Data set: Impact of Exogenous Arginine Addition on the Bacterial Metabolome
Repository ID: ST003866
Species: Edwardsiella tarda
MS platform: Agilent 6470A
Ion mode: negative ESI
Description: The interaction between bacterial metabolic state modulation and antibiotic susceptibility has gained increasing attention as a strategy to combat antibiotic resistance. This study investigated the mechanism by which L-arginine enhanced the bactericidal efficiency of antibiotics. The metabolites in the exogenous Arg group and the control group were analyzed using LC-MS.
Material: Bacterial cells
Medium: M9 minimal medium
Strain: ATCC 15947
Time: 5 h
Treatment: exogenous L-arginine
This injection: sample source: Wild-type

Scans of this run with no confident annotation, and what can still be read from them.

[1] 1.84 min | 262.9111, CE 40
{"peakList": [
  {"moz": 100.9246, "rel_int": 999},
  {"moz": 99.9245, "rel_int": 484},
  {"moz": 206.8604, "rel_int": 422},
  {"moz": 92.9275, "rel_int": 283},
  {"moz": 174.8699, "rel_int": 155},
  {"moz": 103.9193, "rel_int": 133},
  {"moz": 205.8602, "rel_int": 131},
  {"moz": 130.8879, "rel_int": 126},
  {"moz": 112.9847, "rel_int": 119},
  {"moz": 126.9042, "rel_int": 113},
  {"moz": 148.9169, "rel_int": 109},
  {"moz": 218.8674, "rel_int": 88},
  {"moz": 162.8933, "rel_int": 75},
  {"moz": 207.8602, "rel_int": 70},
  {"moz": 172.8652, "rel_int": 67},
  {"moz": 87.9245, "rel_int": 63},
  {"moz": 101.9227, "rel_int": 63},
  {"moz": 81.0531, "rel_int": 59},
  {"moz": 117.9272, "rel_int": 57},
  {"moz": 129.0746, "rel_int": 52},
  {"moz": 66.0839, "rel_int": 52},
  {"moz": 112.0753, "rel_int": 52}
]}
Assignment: Likely inorganic or metal-containing ion. (p = 0.80) The spectrum may be mixed.

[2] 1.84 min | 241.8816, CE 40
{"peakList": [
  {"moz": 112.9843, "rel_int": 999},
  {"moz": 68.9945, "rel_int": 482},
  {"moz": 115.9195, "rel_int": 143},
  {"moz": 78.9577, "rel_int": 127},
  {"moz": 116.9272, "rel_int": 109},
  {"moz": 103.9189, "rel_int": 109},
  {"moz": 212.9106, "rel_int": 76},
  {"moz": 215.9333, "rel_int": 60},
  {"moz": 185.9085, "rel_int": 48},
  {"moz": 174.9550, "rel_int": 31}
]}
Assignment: Likely inorganic or metal-containing ion. (p = 0.80) The spectrum may be mixed.

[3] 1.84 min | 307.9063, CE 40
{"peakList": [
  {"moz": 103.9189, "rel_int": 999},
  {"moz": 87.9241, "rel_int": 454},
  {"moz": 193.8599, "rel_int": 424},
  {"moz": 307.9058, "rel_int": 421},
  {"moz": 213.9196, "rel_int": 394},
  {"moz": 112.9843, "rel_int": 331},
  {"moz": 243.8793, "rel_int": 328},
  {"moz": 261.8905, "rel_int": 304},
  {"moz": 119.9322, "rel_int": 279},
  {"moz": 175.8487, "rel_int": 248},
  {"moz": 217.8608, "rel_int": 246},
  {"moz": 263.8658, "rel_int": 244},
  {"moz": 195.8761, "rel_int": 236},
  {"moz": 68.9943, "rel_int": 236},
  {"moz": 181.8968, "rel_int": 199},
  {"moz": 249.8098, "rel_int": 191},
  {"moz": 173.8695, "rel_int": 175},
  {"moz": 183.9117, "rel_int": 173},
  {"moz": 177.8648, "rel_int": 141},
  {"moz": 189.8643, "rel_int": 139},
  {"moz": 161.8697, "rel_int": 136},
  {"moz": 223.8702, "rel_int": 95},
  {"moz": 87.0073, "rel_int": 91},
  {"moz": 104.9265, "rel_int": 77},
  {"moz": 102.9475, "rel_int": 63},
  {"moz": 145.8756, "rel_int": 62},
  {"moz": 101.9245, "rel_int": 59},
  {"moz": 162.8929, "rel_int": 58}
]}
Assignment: Likely inorganic or metal-containing ion. (p = 0.80) The spectrum may be mixed.

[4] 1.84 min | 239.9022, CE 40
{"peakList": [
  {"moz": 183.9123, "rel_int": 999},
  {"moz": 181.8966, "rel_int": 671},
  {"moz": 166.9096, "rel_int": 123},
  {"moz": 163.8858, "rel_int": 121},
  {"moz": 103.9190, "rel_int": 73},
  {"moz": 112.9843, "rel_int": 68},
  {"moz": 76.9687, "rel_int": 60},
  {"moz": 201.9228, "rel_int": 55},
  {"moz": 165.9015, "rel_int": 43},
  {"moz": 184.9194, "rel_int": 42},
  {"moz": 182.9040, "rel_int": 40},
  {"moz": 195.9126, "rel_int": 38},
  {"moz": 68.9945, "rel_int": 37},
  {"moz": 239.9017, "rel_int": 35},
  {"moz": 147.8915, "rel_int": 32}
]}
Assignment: Likely inorganic or metal-containing ion. (p = 0.80)

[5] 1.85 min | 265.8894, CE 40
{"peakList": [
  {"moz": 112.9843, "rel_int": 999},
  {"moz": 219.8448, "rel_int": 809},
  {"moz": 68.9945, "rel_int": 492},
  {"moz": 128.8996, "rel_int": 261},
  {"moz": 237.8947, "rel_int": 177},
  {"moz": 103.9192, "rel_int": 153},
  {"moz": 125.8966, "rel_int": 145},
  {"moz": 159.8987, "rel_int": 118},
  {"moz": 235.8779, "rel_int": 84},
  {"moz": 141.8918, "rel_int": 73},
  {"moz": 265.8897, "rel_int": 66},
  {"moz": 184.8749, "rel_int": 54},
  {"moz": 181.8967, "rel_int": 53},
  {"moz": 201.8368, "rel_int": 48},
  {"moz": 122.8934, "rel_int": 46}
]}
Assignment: Likely inorganic or metal-containing ion. (p = 0.80)

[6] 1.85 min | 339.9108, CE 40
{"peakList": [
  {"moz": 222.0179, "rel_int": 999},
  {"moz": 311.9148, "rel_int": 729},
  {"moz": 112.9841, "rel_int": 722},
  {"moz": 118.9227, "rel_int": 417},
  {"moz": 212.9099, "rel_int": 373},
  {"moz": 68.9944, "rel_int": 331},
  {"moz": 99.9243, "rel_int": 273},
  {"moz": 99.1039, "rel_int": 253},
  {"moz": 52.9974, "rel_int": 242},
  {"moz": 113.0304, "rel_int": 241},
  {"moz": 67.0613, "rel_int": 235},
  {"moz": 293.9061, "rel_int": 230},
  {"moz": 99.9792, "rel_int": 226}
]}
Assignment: Mass differences fit CO to 311.9148, CH2O2 to 293.9061.

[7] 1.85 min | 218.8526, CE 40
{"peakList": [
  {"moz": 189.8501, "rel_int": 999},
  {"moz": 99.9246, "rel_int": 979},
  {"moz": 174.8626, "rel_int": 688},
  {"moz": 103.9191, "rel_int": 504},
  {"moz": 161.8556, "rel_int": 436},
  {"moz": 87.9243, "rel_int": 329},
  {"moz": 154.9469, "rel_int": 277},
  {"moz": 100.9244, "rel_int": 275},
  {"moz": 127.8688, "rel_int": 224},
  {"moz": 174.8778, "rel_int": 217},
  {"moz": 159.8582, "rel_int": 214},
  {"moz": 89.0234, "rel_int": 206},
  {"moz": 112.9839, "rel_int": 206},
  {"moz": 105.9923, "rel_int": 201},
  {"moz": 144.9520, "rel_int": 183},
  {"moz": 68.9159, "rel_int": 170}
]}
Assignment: Likely inorganic or metal-containing ion. (p = 0.80)

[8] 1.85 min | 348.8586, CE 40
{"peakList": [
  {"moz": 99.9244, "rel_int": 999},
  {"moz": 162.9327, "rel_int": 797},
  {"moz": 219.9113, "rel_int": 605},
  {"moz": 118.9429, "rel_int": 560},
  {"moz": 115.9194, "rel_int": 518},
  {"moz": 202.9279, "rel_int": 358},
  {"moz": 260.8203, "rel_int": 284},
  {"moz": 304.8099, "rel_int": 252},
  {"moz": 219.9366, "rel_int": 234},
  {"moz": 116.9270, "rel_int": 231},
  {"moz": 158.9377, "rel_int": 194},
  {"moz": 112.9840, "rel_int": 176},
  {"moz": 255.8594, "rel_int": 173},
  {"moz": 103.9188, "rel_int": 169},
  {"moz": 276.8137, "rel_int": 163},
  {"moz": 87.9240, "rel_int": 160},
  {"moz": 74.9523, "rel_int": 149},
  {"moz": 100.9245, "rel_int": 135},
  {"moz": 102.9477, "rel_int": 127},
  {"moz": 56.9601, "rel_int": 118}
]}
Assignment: Likely inorganic or metal-containing ion. (p = 0.80)
